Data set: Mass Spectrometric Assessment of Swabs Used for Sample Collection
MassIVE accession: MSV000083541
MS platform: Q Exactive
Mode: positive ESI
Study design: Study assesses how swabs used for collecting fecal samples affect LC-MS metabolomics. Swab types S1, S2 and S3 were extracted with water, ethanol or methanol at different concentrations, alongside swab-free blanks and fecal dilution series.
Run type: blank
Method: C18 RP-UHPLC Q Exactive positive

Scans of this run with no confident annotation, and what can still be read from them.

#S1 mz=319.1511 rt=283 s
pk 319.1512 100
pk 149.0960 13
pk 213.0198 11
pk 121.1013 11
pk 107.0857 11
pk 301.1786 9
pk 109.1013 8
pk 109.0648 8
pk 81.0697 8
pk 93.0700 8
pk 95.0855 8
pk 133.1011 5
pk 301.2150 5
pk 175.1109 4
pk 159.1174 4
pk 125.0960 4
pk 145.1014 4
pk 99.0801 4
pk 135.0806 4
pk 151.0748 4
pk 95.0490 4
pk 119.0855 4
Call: Best ion formula, uncertain: C16H24NaO5+.
Peak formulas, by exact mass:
- 81.0697 C6H9+
- 93.0700 C7H9+
- 95.0490 C6H7O+
- 95.0855 C7H11+
- 99.0801 C6H11O+
- 107.0857 C8H11+
- 109.0648 C7H9O+
- 109.1013 C8H13+
- 119.0855 C9H11+
- 121.1013 C9H13+ loss of C7H11NaO5
- 125.0960 C8H13O+ loss of C8H11NaO4
- 133.1011 C10H13+ loss of C6H11NaO5
- 135.0806 C9H11O+ loss of C7H13NaO4
- 145.1014 C11H13+ loss of C5H11NaO5
- 149.0960 C10H13O+ loss of C6H11NaO4
- 151.0748 C9H11O2+ loss of C7H13NaO3
- 159.1174 C12H15+ loss of C4H9NaO5
- 175.1109 C12H15O+ loss of C4H9NaO4
- 319.1512 C16H24NaO5+ (precursor)

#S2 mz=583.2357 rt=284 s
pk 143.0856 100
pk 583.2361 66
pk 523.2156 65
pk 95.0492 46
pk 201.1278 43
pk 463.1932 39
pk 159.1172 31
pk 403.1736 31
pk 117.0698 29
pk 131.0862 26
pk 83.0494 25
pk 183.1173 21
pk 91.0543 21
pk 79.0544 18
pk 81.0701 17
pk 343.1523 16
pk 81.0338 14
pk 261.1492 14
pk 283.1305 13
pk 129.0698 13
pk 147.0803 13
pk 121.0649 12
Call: Best ion formula, uncertain: C26H40NaO13+.
Peak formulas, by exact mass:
- 79.0544 C6H7+
- 81.0338 C5H5O+
- 81.0701 C6H9+
- 83.0494 C5H7O+
- 91.0543 C7H7+
- 95.0492 C6H7O+
- 117.0698 C9H9+
- 121.0649 C8H9O+
- 129.0698 C10H9+
- 131.0862 C10H11+
- 143.0856 C11H11+
- 147.0803 C10H11O+
- 159.1172 C12H15+
- 183.1173 C14H15+
- 201.1278 C14H17O+
- 261.1492 C16H21O3+
- 283.1305 C16H20NaO3+
- 343.1523 C18H24NaO5+
- 403.1736 C20H28NaO7+ loss of C6H12O6
- 463.1932 C22H32NaO9+ loss of C4H8O4
- 523.2156 C24H36NaO11+ loss of C2H4O2
- 583.2361 C26H40NaO13+ (precursor)

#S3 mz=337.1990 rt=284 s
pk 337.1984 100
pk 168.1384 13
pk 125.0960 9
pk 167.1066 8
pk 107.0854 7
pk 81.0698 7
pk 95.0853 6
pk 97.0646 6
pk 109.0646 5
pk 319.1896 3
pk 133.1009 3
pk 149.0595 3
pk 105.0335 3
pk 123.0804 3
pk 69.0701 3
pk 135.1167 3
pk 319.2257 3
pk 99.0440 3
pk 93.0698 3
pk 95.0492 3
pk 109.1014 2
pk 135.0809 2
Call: Precursor loses H2O to 319.1896. Fragments with one fitting formula: 168.1384 C10H18NO+, 135.1167 C10H15+, 135.0809 C9H11O+, 133.1009 C10H13+, 125.0960 C8H13O+, 123.0804 C8H11O+, 109.1014 C8H13+, 109.0646 C7H9O+, 107.0854 C8H11+, 99.0440 C5H7O2+, 97.0646 C6H9O+, 95.0853 C7H11+, 95.0492 C6H7O+, 93.0698 C7H9+, 81.0698 C6H9+, 69.0701 C5H9+.

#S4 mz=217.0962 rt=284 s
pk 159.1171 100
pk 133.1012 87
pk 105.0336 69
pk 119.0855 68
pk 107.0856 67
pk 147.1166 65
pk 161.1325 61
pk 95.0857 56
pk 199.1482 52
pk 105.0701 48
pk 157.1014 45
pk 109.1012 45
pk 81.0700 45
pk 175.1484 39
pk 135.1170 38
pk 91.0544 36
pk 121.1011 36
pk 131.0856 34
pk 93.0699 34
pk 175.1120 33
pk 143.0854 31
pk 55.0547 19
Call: Fragments with one fitting formula: 143.0854 C11H11+, 133.1012 C10H13+, 131.0856 C10H11+, 121.1011 C9H13+, 119.0855 C9H11+, 109.1012 C8H13+, 107.0856 C8H11+, 105.0701 C8H9+, 95.0857 C7H11+, 93.0699 C7H9+, 91.0544 C7H7+, 81.0700 C6H9+, 55.0547 C4H7+.

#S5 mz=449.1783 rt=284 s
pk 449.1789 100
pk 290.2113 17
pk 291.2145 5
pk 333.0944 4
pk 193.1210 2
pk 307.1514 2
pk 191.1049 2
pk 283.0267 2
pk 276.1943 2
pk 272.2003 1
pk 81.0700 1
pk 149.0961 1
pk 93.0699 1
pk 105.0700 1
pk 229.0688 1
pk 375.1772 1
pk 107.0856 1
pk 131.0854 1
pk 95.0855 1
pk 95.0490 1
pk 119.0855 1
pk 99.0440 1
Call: Fragments with one fitting formula: 149.0961 C10H13O+, 131.0854 C10H11+, 119.0855 C9H11+, 107.0856 C8H11+, 105.0700 C8H9+, 95.0855 C7H11+, 95.0490 C6H7O+, 93.0699 C7H9+, 81.0700 C6H9+.

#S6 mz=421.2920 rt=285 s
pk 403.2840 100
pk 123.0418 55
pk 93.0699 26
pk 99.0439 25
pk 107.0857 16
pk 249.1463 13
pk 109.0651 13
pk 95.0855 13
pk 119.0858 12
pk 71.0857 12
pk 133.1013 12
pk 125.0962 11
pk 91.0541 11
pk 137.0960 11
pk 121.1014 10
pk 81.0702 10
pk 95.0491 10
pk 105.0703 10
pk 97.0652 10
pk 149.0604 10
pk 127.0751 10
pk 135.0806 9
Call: Fragments with one fitting formula: 137.0960 C9H13O+, 135.0806 C9H11O+, 133.1013 C10H13+, 125.0962 C8H13O+, 121.1014 C9H13+, 119.0858 C9H11+, 109.0651 C7H9O+, 107.0857 C8H11+, 105.0703 C8H9+, 99.0439 C5H7O2+, 97.0652 C6H9O+, 95.0855 C7H11+, 95.0491 C6H7O+, 93.0699 C7H9+, 91.0541 C7H7+, 81.0702 C6H9+, 71.0857 C5H11+.

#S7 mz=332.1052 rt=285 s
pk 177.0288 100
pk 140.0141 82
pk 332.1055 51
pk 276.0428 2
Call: Best ion formula, uncertain: C12H24NNaO4PS+.
Peak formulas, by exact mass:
- 177.0288 C4H11NaO4P+ loss of C8H13NS
- 332.1055 C12H24NNaO4PS+ (precursor)

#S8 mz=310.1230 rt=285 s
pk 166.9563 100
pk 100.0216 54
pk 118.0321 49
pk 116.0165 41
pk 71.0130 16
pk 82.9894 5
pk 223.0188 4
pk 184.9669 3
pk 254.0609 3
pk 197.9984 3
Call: Best ion formula, uncertain: C12H25NO4PS+.
Structure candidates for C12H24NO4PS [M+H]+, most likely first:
- CCCCOP(=O)(OCCCC)SC=CC(=O)NC (in silico), p=0.13
- not listed, p=0.87
Peak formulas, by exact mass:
- 82.9894 H4O3P+
- 100.0216 C4H6NS+
- 116.0165 C4H6NOS+ loss of C8H19O3P
- 118.0321 C4H8NOS+ loss of C8H17O3P
- 166.9563 C3H4O4PS+ loss of C9H21N
- 223.0188 C7H12O4PS+ loss of C5H13N

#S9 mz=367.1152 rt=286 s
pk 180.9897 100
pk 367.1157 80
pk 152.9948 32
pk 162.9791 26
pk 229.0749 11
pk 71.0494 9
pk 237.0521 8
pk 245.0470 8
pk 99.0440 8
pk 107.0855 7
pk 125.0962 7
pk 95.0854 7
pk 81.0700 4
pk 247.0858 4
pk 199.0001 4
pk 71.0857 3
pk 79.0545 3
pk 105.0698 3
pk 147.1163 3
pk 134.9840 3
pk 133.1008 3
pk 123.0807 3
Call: Fragments with one fitting formula: 125.0962 C8H13O+, 107.0855 C8H11+, 99.0440 C5H7O2+, 95.0854 C7H11+, 71.0494 C4H7O+.

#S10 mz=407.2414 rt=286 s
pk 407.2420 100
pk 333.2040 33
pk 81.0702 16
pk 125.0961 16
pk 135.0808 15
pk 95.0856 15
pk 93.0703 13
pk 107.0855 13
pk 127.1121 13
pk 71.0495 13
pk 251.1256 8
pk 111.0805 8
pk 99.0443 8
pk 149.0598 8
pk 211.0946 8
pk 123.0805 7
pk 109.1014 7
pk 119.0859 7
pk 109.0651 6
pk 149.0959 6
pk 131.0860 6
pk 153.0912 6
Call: Fragments with one fitting formula: 149.0959 C10H13O+, 135.0808 C9H11O+, 131.0860 C10H11+, 127.1121 C8H15O+, 125.0961 C8H13O+, 123.0805 C8H11O+, 119.0859 C9H11+, 111.0805 C7H11O+, 109.1014 C8H13+, 109.0651 C7H9O+, 107.0855 C8H11+, 99.0443 C5H7O2+, 95.0856 C7H11+, 93.0703 C7H9+, 81.0702 C6H9+, 71.0495 C4H7O+.

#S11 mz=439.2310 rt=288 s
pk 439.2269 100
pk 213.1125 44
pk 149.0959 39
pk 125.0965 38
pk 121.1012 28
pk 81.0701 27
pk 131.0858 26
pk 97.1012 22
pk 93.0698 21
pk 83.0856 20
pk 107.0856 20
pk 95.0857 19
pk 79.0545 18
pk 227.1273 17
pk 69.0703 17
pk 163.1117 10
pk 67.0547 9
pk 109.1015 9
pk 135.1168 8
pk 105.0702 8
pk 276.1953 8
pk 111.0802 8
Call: Fragments with one fitting formula: 163.1117 C11H15O+, 149.0959 C10H13O+, 135.1168 C10H15+, 131.0858 C10H11+, 125.0965 C8H13O+, 121.1012 C9H13+, 111.0802 C7H11O+, 109.1015 C8H13+, 107.0856 C8H11+, 105.0702 C8H9+, 97.1012 C7H13+, 95.0857 C7H11+, 93.0698 C7H9+, 83.0856 C6H11+, 81.0701 C6H9+, 79.0545 C6H7+, 69.0703 C5H9+, 67.0547 C5H7+. Tentative formulas, best first: C23H35O8+ (97% of fragment height).

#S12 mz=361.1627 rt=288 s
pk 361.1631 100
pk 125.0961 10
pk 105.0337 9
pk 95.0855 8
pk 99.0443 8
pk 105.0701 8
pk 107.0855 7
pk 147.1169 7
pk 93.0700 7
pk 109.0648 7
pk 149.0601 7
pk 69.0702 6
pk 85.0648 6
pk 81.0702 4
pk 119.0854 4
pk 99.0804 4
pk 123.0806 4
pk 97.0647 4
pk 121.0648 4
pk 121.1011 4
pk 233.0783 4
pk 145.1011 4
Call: Best ion formula, uncertain: C18H26NaO6+. This ion alone may not settle the call.
Peak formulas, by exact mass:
- 69.0702 C5H9+
- 81.0702 C6H9+
- 85.0648 C5H9O+
- 93.0700 C7H9+
- 95.0855 C7H11+
- 97.0647 C6H9O+
- 99.0443 C5H7O2+
- 99.0804 C6H11O+
- 105.0337 C7H5O+
- 105.0701 C8H9+
- 107.0855 C8H11+
- 109.0648 C7H9O+
- 119.0854 C9H11+
- 121.0648 C8H9O+
- 121.1011 C9H13+
- 123.0806 C8H11O+
- 125.0961 C8H13O+
- 145.1011 C11H13+
- 147.1169 C11H15+
- 149.0601 C9H9O2+
- 233.0783 C11H14NaO4+ loss of C7H12O2
- 361.1631 C18H26NaO6+ (precursor)

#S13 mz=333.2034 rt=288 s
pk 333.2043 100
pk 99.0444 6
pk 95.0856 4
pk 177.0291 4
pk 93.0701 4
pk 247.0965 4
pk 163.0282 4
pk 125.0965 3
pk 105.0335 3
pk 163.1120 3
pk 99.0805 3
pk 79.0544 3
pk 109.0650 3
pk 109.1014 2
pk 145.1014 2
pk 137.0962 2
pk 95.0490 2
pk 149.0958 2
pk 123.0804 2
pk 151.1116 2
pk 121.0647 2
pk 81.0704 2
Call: Best ion formula, uncertain: C18H30NaO4+.
Peak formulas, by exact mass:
- 79.0544 C6H7+
- 81.0704 C6H9+
- 93.0701 C7H9+
- 95.0490 C6H7O+
- 95.0856 C7H11+
- 99.0444 C5H7O2+
- 99.0805 C6H11O+
- 105.0335 C7H5O+
- 109.0650 C7H9O+
- 109.1014 C8H13+
- 121.0647 C8H9O+
- 123.0804 C8H11O+
- 125.0965 C8H13O+
- 137.0962 C9H13O+ loss of C9H17NaO3
- 145.1014 C11H13+ loss of C7H17NaO4
- 149.0958 C10H13O+ loss of C8H17NaO3
- 151.1116 C10H15O+ loss of C8H15NaO3
- 163.1120 C11H15O+ loss of C7H15NaO3
- 333.2043 C18H30NaO4+ (precursor)

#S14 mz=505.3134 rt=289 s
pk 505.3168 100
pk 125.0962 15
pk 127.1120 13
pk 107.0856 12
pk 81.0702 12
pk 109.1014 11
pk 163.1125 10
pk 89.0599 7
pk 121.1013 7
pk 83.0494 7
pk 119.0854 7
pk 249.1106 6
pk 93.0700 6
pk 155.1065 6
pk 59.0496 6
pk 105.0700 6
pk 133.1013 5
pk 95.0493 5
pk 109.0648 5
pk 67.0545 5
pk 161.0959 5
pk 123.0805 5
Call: Fragments with one fitting formula: 163.1125 C11H15O+, 155.1065 C9H15O2+, 133.1013 C10H13+, 127.1120 C8H15O+, 125.0962 C8H13O+, 123.0805 C8H11O+, 121.1013 C9H13+, 119.0854 C9H11+, 109.1014 C8H13+, 109.0648 C7H9O+, 107.0856 C8H11+, 105.0700 C8H9+, 95.0493 C6H7O+, 93.0700 C7H9+, 89.0599 C4H9O2+, 83.0494 C5H7O+, 81.0702 C6H9+, 67.0545 C5H7+, 59.0496 C3H7O+. Tentative formulas, best first: C27H46NaO7+ (100% of fragment height); C29H45O7+ (95% of fragment height).

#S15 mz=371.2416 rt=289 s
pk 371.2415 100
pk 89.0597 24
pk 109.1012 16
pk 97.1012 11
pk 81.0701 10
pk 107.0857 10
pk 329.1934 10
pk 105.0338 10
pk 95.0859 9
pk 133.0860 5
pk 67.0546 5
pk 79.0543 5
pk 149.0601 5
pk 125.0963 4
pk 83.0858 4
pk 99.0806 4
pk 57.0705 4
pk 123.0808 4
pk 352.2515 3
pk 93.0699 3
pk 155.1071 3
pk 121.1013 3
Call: Best ion formula, uncertain: C20H35O6+. A better scan would help confirm this.
Peak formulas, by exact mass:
- 57.0705 C4H9+
- 67.0546 C5H7+
- 79.0543 C6H7+
- 81.0701 C6H9+
- 83.0858 C6H11+
- 89.0597 C4H9O2+
- 93.0699 C7H9+
- 95.0859 C7H11+
- 97.1012 C7H13+
- 99.0806 C6H11O+
- 105.0338 C7H5O+
- 107.0857 C8H11+
- 109.1012 C8H13+
- 121.1013 C9H13+
- 123.0808 C8H11O+
- 125.0963 C8H13O+
- 133.0860 C6H13O3+
- 149.0601 C9H9O2+
- 155.1071 C9H15O2+
- 371.2415 C20H35O6+ (precursor)

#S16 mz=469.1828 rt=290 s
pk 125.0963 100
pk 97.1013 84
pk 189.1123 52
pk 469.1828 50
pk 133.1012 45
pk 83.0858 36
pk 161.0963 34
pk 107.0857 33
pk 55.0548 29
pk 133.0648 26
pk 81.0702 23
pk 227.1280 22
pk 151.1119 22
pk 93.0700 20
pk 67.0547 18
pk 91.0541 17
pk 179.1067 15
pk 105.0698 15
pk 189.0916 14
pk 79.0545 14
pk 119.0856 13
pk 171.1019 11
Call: Best ion formula, uncertain: C24H30NaO8+. A better scan would help confirm this.
Peak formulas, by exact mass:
- 55.0548 C4H7+
- 67.0547 C5H7+
- 79.0545 C6H7+
- 81.0702 C6H9+
- 83.0858 C6H11+
- 91.0541 C7H7+
- 93.0700 C7H9+
- 97.1013 C7H13+
- 105.0698 C8H9+
- 107.0857 C8H11+
- 119.0856 C9H11+
- 125.0963 C8H13O+
- 133.0648 C9H9O+
- 133.1012 C10H13+
- 151.1119 C10H15O+
- 161.0963 C11H13O+
- 171.1019 C9H15O3+
- 179.1067 C11H15O2+
- 189.0916 C12H13O2+
- 189.1123 C9H17O4+
- 227.1280 C12H19O4+
- 469.1828 C24H30NaO8+ (precursor)

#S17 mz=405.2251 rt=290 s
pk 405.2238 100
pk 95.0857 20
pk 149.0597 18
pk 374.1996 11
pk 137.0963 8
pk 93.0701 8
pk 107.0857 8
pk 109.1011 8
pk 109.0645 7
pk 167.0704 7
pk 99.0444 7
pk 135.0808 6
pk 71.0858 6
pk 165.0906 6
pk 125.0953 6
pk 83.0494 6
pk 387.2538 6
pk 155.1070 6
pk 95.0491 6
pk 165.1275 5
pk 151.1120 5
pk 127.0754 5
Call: Best ion formula, uncertain: C21H34NaO6+. A better scan would help confirm this.
Peak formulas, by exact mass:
- 71.0858 C5H11+
- 83.0494 C5H7O+
- 93.0701 C7H9+
- 95.0491 C6H7O+
- 95.0857 C7H11+
- 99.0444 C5H7O2+
- 107.0857 C8H11+
- 109.0645 C7H9O+
- 109.1011 C8H13+
- 125.0953 C8H13O+
- 127.0754 C7H11O2+
- 135.0808 C9H11O+
- 137.0963 C9H13O+
- 149.0597 C9H9O2+
- 151.1120 C10H15O+
- 155.1070 C9H15O2+
- 165.0906 C10H13O2+
- 165.1275 C11H17O+
- 167.0704 C9H11O3+
- 405.2238 C21H34NaO6+ (precursor)

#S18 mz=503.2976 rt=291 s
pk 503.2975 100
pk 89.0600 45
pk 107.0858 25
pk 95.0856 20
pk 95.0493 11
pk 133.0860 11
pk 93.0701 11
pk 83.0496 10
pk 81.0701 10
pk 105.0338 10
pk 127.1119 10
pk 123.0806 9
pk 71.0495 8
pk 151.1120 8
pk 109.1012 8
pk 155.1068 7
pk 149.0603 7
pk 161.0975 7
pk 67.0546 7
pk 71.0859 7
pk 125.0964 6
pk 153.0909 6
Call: Fragments with one fitting formula: 155.1068 C9H15O2+, 151.1120 C10H15O+, 133.0860 C6H13O3+, 127.1119 C8H15O+, 125.0964 C8H13O+, 123.0806 C8H11O+, 109.1012 C8H13+, 107.0858 C8H11+, 95.0856 C7H11+, 95.0493 C6H7O+, 93.0701 C7H9+, 89.0600 C4H9O2+, 83.0496 C5H7O+, 81.0701 C6H9+, 71.0859 C5H11+, 71.0495 C4H7O+, 67.0546 C5H7+. Tentative formulas, best first: C29H43O7+ (96% of fragment height); C27H44NaO7+ (96% of fragment height).

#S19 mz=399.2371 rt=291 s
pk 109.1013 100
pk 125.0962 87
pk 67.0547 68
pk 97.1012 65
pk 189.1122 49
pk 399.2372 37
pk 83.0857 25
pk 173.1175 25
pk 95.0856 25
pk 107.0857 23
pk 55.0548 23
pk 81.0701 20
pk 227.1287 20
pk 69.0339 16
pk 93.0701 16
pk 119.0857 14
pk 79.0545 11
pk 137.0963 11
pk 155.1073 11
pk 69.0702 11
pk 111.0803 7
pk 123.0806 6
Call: Likely formula C21H34O7 ([M+H]+, ion C21H35O7+).
Peak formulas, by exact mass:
- 55.0548 C4H7+
- 67.0547 C5H7+
- 69.0339 C4H5O+
- 69.0702 C5H9+
- 79.0545 C6H7+
- 81.0701 C6H9+
- 83.0857 C6H11+
- 93.0701 C7H9+
- 95.0856 C7H11+
- 97.1012 C7H13+
- 107.0857 C8H11+
- 109.1013 C8H13+
- 111.0803 C7H11O+
- 119.0857 C9H11+
- 123.0806 C8H11O+
- 125.0962 C8H13O+
- 137.0963 C9H13O+
- 155.1073 C9H15O2+
- 173.1175 C9H17O3+
- 189.1122 C9H17O4+
- 227.1287 C12H19O4+ loss of C9H16O3
- 399.2372 C21H35O7+ (precursor)

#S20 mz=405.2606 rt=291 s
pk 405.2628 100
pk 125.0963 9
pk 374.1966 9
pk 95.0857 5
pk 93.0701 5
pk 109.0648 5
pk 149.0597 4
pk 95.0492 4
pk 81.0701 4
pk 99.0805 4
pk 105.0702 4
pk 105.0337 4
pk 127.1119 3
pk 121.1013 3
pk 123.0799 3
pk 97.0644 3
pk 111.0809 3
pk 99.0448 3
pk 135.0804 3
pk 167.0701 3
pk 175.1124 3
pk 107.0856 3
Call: Best ion formula, uncertain: C22H38NaO5+. A better scan would help confirm this.
Peak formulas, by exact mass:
- 81.0701 C6H9+
- 93.0701 C7H9+
- 95.0492 C6H7O+
- 95.0857 C7H11+
- 97.0644 C6H9O+
- 99.0448 C5H7O2+
- 99.0805 C6H11O+
- 105.0337 C7H5O+
- 105.0702 C8H9+
- 107.0856 C8H11+
- 109.0648 C7H9O+
- 111.0809 C7H11O+
- 121.1013 C9H13+
- 123.0799 C8H11O+
- 125.0963 C8H13O+
- 127.1119 C8H15O+
- 135.0804 C9H11O+
- 149.0597 C9H9O2+
- 167.0701 C9H11O3+
- 175.1124 C12H15O+
- 405.2628 C22H38NaO5+ (precursor)

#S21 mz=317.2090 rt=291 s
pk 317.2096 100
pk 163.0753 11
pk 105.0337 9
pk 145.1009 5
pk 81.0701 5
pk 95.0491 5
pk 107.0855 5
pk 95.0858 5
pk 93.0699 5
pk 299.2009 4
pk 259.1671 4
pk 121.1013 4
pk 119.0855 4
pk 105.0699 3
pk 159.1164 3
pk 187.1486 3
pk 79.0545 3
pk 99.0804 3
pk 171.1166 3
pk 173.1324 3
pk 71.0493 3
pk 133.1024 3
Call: Best ion formula, uncertain: C18H30NaO3+. This ion alone may not settle the call.
Peak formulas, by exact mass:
- 71.0493 C4H7O+
- 79.0545 C6H7+
- 81.0701 C6H9+
- 93.0699 C7H9+
- 95.0491 C6H7O+
- 95.0858 C7H11+
- 99.0804 C6H11O+
- 105.0337 C7H5O+
- 105.0699 C8H9+
- 107.0855 C8H11+
- 119.0855 C9H11+ loss of C9H19NaO3
- 121.1013 C9H13+ loss of C9H17NaO3
- 145.1009 C11H13+ loss of C7H17NaO3
- 159.1164 C12H15+ loss of C6H15NaO3
- 163.0753 C10H11O2+ loss of C8H19NaO
- 171.1166 C13H15+ loss of C5H15NaO3
- 173.1324 C13H17+ loss of C5H13NaO3
- 187.1486 C14H19+ loss of C4H11NaO3
- 259.1671 C15H24NaO2+ loss of C3H6O
- 317.2096 C18H30NaO3+ (precursor)

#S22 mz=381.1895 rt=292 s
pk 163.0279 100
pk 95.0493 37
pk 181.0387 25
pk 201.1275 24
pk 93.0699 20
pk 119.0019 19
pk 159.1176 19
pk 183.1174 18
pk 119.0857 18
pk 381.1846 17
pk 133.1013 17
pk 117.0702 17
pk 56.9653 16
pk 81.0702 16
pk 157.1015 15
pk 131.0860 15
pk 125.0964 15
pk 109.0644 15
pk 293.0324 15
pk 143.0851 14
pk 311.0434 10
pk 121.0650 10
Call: Likely formula C20H28O7 ([M+H]+, ion C20H29O7+).
Peak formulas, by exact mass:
- 81.0702 C6H9+
- 93.0699 C7H9+
- 95.0493 C6H7O+
- 109.0644 C7H9O+
- 117.0702 C9H9+
- 119.0857 C9H11+
- 121.0650 C8H9O+
- 125.0964 C8H13O+
- 131.0860 C10H11+
- 133.1013 C10H13+
- 143.0851 C11H11+
- 157.1015 C12H13+
- 159.1176 C12H15+
- 183.1174 C14H15+ loss of C6H14O7
- 201.1275 C14H17O+ loss of C6H12O6
